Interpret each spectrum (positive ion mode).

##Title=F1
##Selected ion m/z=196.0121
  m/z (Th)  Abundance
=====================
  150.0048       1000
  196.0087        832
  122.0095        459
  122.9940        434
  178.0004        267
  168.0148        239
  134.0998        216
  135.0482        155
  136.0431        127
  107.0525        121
Candidate ion formulas, none certain: C5H10NO3S2+, score 0.59. Top candidate: [M+H]+ of C5H9NO3S2. If C5H10NO3S2+: fragment formulas: 150.0048 C4H8NOS2+, 122.9940 C3H7OS2+, 122.0095 C3H8NS2+. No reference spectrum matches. Elutes at 2.8 min.

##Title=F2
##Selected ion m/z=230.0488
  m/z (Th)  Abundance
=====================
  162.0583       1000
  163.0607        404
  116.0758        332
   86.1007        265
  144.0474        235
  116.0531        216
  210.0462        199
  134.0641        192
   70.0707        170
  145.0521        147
Neutral losses: C3H2O3 to 144.0474. Best ion formula, uncertain: C7H13NNaO4S+. Another ion of the same compound would help confirm this. Estimated probability 0.71. Elutes at 2.9 min.

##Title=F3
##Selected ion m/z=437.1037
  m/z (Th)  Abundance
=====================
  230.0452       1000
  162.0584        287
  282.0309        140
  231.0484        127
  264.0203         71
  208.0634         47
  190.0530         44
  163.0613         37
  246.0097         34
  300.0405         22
Candidate ion formulas, none certain: C19H21N2O8S+, score 0.13. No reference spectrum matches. Elutes at 2.9 min.

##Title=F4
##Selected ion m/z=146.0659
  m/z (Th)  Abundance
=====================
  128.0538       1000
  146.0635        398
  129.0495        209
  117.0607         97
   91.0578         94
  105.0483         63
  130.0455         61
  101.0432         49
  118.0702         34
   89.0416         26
Main product ions: 128.0538 C6H10NS+, 101.0432 C5H9S+, 91.0578 C4H11S+. Likely formula C6H11NOS ([M+H]+, ion C6H12NOS+). Estimated probability 0.88. Elutes at 3.2 min.

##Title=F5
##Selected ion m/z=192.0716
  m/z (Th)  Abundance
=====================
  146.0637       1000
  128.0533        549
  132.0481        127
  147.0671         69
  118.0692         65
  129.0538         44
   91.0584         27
Best ion formula, uncertain: C7H14NO3S+. A better scan would help confirm this. Estimated probability 0.70. Elutes at 3.2 min.
Chance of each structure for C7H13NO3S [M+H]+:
- N-acetyl-dl-methionine, CSCCC(NC(C)=O)C(=O)O, p=33%
- CC(=O)CNC(CCS)C(=O)O, p=3%
- not listed, p=64%

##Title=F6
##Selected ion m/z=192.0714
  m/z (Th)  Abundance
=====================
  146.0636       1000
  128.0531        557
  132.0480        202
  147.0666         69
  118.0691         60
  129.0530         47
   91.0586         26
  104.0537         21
Likely formula C7H13NO3S ([M+H]+, ion C7H14NO3S+). A better scan would help confirm this. Estimated probability 0.74. Elutes at 3.2 min.
Chance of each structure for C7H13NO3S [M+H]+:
- N-acetyl-dl-methionine, CSCCC(NC(C)=O)C(=O)O, p=37%
- CC(=O)CNC(CCS)C(=O)O, p=3%
- not listed, p=60%

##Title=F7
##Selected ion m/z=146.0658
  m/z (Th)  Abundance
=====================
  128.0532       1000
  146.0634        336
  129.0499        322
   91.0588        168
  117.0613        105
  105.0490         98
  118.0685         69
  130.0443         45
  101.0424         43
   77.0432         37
Assigned ions: 128.0532 C6H10NS+, 91.0588 C4H11S+. Likely formula C6H11NOS ([M+H]+, ion C6H12NOS+). Estimated probability 0.88. Elutes at 3.2 min.

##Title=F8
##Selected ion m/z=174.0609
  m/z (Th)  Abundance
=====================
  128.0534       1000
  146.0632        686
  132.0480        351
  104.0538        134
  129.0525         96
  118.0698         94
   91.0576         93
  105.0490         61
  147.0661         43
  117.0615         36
Best ion formula, uncertain: C7H12NO2S+. Estimated probability 0.51. Elutes at 3.2 min.
Chance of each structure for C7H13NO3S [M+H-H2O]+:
- N-acetyl-dl-methionine, CSCCC(NC(C)=O)C(=O)O, p=21%
- not listed, p=79%

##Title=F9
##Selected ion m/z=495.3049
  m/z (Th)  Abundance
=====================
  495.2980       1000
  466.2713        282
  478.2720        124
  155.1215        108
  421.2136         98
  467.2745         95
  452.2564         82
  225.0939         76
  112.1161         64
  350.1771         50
Peaks explained: 478.2720 C28H36N3O4+, 466.2713 C27H36N3O4+. Likely formula C28H38N4O4 ([M+H]+, ion C28H39N4O4+). Class: Macrolactams. Estimated probability 0.77. Elutes at 3.3 min.
Chance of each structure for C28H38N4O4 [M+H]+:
- O=C1CC2NCCCNCCCCN(CCCN1)C(=O)CCc1ccc(O)c(c1)Oc1ccc2cc1 (in silico), p=17%
- not listed, p=83%

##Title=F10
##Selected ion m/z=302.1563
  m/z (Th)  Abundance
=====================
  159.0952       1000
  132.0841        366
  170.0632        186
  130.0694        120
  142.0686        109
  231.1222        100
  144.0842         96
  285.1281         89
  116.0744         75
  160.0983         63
Candidate ion formulas, none certain: C13H24N3O3S+, score 0.21. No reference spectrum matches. Elutes at 3.3 min.

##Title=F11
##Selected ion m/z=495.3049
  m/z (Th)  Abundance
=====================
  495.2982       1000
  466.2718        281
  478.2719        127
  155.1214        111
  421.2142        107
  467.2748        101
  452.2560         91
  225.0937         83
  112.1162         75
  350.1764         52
Assigned ions: 478.2719 C28H36N3O4+, 466.2718 C27H36N3O4+. Likely formula C28H38N4O4 ([M+H]+, ion C28H39N4O4+). Class: Macrolactams. Estimated probability 0.77. Elutes at 3.4 min.
Chance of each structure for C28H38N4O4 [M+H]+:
- O=C1CC2NCCCNCCCCN(CCCN1)C(=O)CCc1ccc(O)c(c1)Oc1ccc2cc1 (in silico), p=17%
- not listed, p=83%

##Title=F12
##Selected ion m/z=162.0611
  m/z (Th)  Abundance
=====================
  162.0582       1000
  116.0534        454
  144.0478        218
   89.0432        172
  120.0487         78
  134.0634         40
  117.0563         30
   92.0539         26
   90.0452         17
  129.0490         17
Peaks explained: 144.0478 C6H10NOS+, 134.0634 C5H12NOS+, 120.0487 C4H10NOS+, 116.0534 C5H10NS+, 92.0539 C3H10NS+, 89.0432 C4H9S+. Likely formula C6H11NO2S ([M+H]+, ion C6H12NO2S+). Estimated probability 0.85. Elutes at 3.5 min.

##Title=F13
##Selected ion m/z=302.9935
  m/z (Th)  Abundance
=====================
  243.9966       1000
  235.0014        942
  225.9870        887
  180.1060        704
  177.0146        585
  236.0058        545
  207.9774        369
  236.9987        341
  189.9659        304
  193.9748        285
Candidate ion formulas, none certain: C9H7N2O8S+, score 0.09. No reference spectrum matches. Elutes at 4.0 min.

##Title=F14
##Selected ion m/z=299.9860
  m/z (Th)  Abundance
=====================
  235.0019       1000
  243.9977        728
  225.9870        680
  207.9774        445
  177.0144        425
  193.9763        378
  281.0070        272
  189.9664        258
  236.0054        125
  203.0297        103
Reads as metal adduct ion. Estimated probability 0.70. Elutes at 4.0 min.

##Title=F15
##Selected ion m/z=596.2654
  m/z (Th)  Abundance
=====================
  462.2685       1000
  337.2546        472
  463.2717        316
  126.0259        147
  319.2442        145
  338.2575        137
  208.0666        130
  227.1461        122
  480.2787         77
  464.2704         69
Peaks explained: 337.2546 C24H33O+, 319.2442 C24H31+. Tentatively 3-Sulfocholyltaurine, CC(CCC(=O)NCCS(=O)(=O)O)C1CCC2C3C(O)CC4CC(OS(=O)(=O)O)CCC4(C)C3CC(O)C12C or a related isomer (C26H45NO10S2, [M+H]+). Class: Steroids and steroid derivatives. Estimated probability 0.53. Elutes at 4.2 min.
Chance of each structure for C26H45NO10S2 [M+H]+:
- 3-Sulfocholyltaurine, CC(CCC(=O)NCCS(=O)(=O)O)C1CCC2C3C(O)CC4CC(OS(=O)(=O)O)CCC4(C)C3CC(O)C12C, p=40%
- CC(CCC(=O)NCCS(=O)(=O)O)C1CCC2C3C(OS(=O)(=O)O)CC4CC(O)CCC4(C)C3CC(O)C12C, p=13%
- CC(CCC(=O)NCCS(=O)(=O)O)C1CCC2C3C(OS(=O)(=O)O)C(O)C4CC(O)CCC4(C)C3CCC12C, p=6%
- not listed, p=41%

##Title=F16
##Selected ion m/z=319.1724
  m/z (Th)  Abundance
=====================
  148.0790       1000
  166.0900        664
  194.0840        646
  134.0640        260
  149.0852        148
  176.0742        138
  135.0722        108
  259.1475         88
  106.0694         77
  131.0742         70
Candidate ion formulas, none certain: C14H27N2O4S+, score 0.15. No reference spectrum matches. Elutes at 4.2 min.

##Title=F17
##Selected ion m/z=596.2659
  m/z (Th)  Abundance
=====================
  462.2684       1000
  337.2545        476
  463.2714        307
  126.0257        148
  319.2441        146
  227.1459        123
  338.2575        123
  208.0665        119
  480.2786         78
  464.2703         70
Peaks explained: 337.2545 C24H33O+, 319.2441 C24H31+. Tentatively 3-Sulfocholyltaurine, CC(CCC(=O)NCCS(=O)(=O)O)C1CCC2C3C(O)CC4CC(OS(=O)(=O)O)CCC4(C)C3CC(O)C12C or a related isomer (C26H45NO10S2, [M+H]+). Class: Steroids and steroid derivatives. Estimated probability 0.53. Elutes at 4.2 min.
Chance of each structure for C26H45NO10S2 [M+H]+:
- 3-Sulfocholyltaurine, CC(CCC(=O)NCCS(=O)(=O)O)C1CCC2C3C(O)CC4CC(OS(=O)(=O)O)CCC4(C)C3CC(O)C12C, p=40%
- CC(CCC(=O)NCCS(=O)(=O)O)C1CCC2C3C(OS(=O)(=O)O)CC4CC(O)CCC4(C)C3CC(O)C12C, p=13%
- CC(CCC(=O)NCCS(=O)(=O)O)C1CCC2C3C(OS(=O)(=O)O)C(O)C4CC(O)CCC4(C)C3CCC12C, p=6%
- not listed, p=41%

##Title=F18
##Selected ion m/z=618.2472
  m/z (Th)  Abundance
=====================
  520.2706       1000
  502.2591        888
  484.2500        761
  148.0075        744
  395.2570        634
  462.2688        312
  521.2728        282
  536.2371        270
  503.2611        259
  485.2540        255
Neutral losses: H3PO4 to 520.2706. Best ion formula, uncertain: C26H46NNaO10PS+. Estimated probability 0.58. Elutes at 4.2 min.
Chance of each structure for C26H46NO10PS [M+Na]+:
- CC(CCC(=O)NCCS(=O)(=O)O)C1CCC2C3C(O)CC4CC(OP(=O)(O)O)CCC4(C)C3CC(O)C12C, p=15%
- not listed, p=85%

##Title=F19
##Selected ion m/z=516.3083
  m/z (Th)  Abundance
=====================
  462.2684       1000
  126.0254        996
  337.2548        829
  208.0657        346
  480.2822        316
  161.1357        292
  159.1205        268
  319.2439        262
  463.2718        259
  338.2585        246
Formula: undetermined. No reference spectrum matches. Elutes at 4.3 min.

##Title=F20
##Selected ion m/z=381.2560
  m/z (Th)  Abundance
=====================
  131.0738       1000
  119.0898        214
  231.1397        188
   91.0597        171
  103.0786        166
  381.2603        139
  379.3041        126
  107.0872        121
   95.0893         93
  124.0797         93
Formula: undetermined. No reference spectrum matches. Elutes at 4.5 min.

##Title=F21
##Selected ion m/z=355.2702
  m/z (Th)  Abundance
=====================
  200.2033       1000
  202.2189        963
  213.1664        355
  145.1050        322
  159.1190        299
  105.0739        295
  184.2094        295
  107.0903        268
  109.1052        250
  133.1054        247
Formula: undetermined. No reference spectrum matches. Elutes at 4.9 min.

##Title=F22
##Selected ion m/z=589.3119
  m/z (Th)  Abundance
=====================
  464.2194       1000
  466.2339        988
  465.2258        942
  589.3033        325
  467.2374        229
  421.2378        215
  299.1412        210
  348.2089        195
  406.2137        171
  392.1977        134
Candidate ion formulas, none certain: C26H45N4O11+, score 0.16. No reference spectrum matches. Elutes at 4.9 min.

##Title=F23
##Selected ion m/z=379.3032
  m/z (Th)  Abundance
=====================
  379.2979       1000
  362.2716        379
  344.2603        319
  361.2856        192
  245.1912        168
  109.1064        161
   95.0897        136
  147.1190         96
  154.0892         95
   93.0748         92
Formula: undetermined. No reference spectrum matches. Elutes at 5.0 min.

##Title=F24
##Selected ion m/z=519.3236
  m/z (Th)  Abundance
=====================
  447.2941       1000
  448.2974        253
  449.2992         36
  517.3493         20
Candidate ion formulas, none certain: C32H43N2O4+, score 0.12. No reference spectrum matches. Elutes at 5.2 min.

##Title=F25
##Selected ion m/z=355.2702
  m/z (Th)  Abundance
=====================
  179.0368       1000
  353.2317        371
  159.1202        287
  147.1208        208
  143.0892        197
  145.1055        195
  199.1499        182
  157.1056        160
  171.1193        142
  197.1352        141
Formula: undetermined. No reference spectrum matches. Elutes at 5.3 min.

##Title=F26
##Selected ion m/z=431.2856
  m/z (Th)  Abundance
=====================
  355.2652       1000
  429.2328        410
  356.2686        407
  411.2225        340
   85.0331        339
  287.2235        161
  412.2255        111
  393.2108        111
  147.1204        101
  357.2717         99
Best ion formula, uncertain: C27H35N4O+. This spectrum alone may not be enough to confirm it. Elutes at 5.4 min.

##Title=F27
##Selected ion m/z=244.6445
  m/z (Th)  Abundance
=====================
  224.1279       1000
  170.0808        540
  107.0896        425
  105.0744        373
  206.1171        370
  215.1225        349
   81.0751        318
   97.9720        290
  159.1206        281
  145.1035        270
Formula: undetermined. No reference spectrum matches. Elutes at 5.5 min.

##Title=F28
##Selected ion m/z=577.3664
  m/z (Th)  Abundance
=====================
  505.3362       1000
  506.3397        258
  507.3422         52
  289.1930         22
Candidate ion formulas, none certain: C33H54O6P+, score 0.17. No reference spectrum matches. Elutes at 5.5 min.

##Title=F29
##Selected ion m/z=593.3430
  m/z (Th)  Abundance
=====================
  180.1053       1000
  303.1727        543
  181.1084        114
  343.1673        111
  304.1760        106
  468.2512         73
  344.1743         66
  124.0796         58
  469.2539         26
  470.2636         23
Peaks explained: 468.2512 C26H34N3O5+, 343.1673 C19H23N2O4+, 303.1727 C17H23N2O3+. Composition C33H45N4O6+; not identified further. Elutes at 5.6 min.

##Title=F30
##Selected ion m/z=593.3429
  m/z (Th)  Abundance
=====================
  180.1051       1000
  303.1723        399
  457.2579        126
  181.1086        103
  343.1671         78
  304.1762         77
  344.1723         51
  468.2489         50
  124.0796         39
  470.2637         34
Peaks explained: 468.2489 C26H34N3O5+, 457.2579 C27H37O6+, 343.1671 C19H23N2O4+, 303.1723 C17H23N2O3+. Composition C33H45N4O6+; not identified further. Elutes at 5.6 min.

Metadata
Organism or sample type: Mus musculus
MS platform: impact
Infection phase: post
Method: LC-MS C18 positive ESI, maXis Impact
Latitude and longitude as deposited: 32.84 N, 117.26 W
Material: feces
Time: day 49 post-infection
Health: Chagas disease (infected)
Extract: 50% methanol
Treatment: Trypanosoma cruzi infection (CL+Luc)
